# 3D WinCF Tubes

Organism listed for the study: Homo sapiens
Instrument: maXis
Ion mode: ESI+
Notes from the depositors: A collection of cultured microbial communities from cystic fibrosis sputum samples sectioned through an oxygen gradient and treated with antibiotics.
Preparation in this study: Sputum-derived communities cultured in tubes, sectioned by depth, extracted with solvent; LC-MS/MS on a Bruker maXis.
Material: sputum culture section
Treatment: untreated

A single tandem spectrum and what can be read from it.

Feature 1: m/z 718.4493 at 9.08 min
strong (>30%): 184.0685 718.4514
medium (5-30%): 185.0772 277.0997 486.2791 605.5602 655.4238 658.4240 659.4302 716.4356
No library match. Formula: undetermined. Neutral losses: C2H4O2 to 658.4240.
